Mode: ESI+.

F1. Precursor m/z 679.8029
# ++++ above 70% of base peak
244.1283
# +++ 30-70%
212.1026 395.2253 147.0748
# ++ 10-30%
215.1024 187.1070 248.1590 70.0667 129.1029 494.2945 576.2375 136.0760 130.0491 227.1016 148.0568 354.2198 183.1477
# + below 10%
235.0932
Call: Low-mass fragments fit 136.0760 C8H10NO+, 129.1029 C6H13N2O+. Retention time: 3.7 min.

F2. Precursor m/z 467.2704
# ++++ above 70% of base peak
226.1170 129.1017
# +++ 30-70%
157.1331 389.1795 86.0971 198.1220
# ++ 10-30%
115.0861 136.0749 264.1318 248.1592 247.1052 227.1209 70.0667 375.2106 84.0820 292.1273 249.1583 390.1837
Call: Low-mass fragments fit 86.0971 C5H12N+. Commonly read as 86.0971 (leucine or isoleucine immonium), though other structures fit. Retention time: 3.6 min.

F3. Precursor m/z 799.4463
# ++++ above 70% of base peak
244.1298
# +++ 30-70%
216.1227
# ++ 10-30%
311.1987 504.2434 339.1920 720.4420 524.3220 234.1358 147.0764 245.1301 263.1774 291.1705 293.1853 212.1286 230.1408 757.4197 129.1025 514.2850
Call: Low-mass fragments fit 147.0764 C5H11N2O3+, 129.1025 C6H13N2O+. Retention time: 3.8 min.

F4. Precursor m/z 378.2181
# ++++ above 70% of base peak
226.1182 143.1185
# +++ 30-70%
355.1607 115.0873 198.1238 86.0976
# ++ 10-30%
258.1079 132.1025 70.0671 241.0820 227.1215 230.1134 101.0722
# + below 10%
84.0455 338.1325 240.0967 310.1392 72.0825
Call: Low-mass fragments fit 143.1185 C7H15N2O+, 132.1025 C6H14NO2+, 115.0873 C5H11N2O+. Retention time: 4.0 min.

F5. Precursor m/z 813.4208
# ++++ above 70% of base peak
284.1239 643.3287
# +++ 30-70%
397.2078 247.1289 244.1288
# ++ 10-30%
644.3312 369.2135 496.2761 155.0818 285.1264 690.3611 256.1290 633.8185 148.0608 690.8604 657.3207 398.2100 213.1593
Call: Low-mass fragments fit 155.0818 C7H11N2O2+. Retention time: 4.0 min.

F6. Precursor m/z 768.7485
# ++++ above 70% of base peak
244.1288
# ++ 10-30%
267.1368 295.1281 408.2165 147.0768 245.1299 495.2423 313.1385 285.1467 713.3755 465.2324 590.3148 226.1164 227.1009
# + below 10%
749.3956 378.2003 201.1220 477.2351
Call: Low-mass fragments fit 147.0768 C5H11N2O3+. Retention time: 3.7 min.

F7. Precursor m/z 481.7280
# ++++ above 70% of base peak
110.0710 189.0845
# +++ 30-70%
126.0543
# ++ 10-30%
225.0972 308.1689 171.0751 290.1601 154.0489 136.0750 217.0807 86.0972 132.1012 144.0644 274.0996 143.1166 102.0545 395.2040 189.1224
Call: Low-mass fragments fit 110.0710 C5H8N3+, 86.0972 C5H12N+. Commonly read as 110.0710 (histidine immonium), 86.0972 (leucine or isoleucine immonium), though other structures fit. Retention time: 3.6 min.

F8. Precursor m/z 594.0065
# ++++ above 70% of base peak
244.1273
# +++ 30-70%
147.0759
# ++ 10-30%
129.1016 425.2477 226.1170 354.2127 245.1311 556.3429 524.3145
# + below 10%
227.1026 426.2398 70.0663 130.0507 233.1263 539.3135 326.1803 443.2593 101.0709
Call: Low-mass fragments fit 130.0507 C5H8NO3+, 101.0709 C4H9N2O+. Retention time: 3.6 min.

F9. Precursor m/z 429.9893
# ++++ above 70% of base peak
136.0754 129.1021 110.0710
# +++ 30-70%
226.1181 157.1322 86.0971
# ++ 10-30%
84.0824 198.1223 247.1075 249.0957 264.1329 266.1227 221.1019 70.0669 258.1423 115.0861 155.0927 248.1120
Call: Low-mass fragments fit 155.0927 C6H11N4O+, 110.0710 C5H8N3+, 86.0971 C5H12N+. Commonly read as 110.0710 (histidine immonium), 86.0971 (leucine or isoleucine immonium), though other structures fit. Retention time: 3.6 min.

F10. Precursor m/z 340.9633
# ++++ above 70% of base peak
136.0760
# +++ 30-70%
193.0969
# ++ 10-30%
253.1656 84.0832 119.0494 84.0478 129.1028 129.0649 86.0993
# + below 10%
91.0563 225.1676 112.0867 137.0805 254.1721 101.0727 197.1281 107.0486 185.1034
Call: Low-mass fragments fit 136.0760 C8H10NO+, 129.1028 C6H13N2O+, 112.0867 C5H10N3+. Commonly read as 136.0760 (tyrosine immonium), though other structures fit. Retention time: 4.1 min.

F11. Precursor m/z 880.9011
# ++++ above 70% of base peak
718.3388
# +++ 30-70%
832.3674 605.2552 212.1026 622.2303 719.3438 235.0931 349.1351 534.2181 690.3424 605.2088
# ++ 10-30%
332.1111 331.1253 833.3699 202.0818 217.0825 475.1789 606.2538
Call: Unknown. Retention time: 4.1 min.

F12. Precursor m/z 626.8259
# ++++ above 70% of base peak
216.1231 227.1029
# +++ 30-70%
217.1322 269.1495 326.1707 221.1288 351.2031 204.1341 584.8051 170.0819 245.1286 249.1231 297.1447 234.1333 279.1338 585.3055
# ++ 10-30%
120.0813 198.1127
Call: Low-mass fragments fit 170.0819 C8H12NO3+, 120.0813 C8H10N+. Commonly read as 120.0813 (phenylalanine immonium), though other structures fit. Retention time: 4.1 min.

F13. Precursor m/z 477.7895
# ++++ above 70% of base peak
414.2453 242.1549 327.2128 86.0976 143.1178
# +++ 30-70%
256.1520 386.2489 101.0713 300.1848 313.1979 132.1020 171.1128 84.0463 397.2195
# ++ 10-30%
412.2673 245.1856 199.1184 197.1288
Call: Low-mass fragments fit 132.1020 C6H14NO2+, 101.0713 C4H9N2O+. Retention time: 3.7 min.

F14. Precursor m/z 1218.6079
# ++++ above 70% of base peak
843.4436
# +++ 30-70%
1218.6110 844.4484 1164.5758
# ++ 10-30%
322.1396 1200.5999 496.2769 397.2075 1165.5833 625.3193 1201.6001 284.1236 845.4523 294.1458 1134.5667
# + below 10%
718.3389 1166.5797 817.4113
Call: Precursor loses H2O to 1200.5999, 3 H2O to 1164.5758. Retention time: 4.1 min.

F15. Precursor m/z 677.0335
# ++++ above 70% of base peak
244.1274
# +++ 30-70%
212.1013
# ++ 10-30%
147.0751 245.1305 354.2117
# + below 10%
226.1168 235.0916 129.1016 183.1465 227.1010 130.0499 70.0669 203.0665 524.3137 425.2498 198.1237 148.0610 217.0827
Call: Low-mass fragments fit 148.0610 C5H10NO4+, 130.0499 C5H8NO3+. Retention time: 3.6 min.

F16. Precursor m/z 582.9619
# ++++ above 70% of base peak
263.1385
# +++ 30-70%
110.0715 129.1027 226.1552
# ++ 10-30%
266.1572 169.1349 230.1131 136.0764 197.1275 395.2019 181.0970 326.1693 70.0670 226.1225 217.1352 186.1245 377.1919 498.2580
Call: Low-mass fragments fit 136.0764 C8H10NO+, 129.1027 C6H13N2O+, 110.0715 C5H8N3+. Commonly read as 136.0764 (tyrosine immonium), 110.0715 (histidine immonium), though other structures fit. Retention time: 4.1 min.

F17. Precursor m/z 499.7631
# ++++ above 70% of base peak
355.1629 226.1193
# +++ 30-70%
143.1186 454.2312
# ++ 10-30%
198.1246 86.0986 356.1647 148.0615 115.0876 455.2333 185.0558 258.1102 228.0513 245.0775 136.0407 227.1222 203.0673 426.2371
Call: Low-mass fragments fit 143.1186 C7H15N2O+, 115.0876 C5H11N2O+. Retention time: 3.8 min.

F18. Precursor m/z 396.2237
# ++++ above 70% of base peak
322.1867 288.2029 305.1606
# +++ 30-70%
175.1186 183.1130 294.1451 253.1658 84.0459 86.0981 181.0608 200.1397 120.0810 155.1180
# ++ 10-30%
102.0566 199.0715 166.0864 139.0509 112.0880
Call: Precursor loses C3H9NO2 to 305.1606. Low-mass fragments fit 155.1180 C8H15N2O+, 139.0509 C6H7N2O2+, 120.0810 C8H10N+. Commonly read as 120.0810 (phenylalanine immonium), though other structures fit. Retention time: 4.0 min.

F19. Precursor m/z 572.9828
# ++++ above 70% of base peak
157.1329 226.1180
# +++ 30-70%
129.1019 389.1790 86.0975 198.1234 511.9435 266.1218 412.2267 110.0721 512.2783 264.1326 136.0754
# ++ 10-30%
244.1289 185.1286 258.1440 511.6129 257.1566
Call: No confident match or formula. Retention time: 3.7 min.

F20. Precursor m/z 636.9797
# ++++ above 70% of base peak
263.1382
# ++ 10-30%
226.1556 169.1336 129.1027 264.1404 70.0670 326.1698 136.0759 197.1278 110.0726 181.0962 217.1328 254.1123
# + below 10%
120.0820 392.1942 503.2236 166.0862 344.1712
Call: Low-mass fragments fit 136.0759 C8H10NO+, 129.1027 C6H13N2O+. Retention time: 4.1 min.

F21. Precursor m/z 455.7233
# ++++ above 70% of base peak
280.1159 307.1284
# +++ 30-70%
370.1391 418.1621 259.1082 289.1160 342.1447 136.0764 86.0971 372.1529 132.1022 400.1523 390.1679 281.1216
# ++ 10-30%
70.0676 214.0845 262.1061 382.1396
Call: Low-mass fragments fit 136.0764 C8H10NO+, 132.1022 C6H14NO2+, 86.0971 C5H12N+. Commonly read as 136.0764 (tyrosine immonium), 86.0971 (leucine or isoleucine immonium), though other structures fit. Retention time: 3.7 min.

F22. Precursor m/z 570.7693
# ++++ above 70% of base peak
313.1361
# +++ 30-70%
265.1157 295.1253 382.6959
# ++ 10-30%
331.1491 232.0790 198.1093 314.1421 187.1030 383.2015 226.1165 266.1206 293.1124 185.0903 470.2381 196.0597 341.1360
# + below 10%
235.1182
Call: Not annotated. Retention time: 3.6 min.

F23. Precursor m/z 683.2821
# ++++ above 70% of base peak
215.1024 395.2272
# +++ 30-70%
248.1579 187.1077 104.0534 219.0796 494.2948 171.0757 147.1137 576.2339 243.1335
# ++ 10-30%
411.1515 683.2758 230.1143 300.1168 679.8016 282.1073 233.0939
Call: Low-mass fragments fit 147.1137 C6H15N2O2+. Retention time: 3.7 min.

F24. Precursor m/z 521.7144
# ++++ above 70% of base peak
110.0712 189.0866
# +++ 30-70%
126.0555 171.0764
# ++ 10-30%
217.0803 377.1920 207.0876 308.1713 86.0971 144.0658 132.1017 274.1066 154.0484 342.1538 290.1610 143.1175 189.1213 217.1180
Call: Low-mass fragments fit 171.0764 C7H11N2O3+, 144.0658 C6H10NO3+, 126.0555 C6H8NO2+, 110.0712 C5H8N3+, 86.0971 C5H12N+. Commonly read as 110.0712 (histidine immonium), 86.0971 (leucine or isoleucine immonium), though other structures fit. Retention time: 3.7 min.

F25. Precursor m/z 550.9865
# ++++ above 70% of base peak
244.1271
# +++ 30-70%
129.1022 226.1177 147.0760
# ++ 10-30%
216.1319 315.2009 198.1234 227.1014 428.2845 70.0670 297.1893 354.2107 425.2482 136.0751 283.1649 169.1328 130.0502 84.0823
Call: Low-mass fragments fit 130.0502 C5H8NO3+. Retention time: 3.6 min.

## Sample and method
Source given for the study: food fermentation metagenome
MS platform: maXis
Preparation in this study: Ethanol extraction (FoodOmics protocol); C18 reversed-phase UHPLC on a Bruker maXis Impact QTOF, positive polarity, LC-MS and LC-MS/MS.
Extract: ethanol
Method: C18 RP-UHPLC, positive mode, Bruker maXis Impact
Treatment: fermented with yogurt culture
Material: yogurt (milk with yogurt culture)
Dataset: Qiime2 Metabolomics Plugin - Tutorial - Longitudinal Data
Keywords: longitudinal data, yogurt fermentation
MassIVE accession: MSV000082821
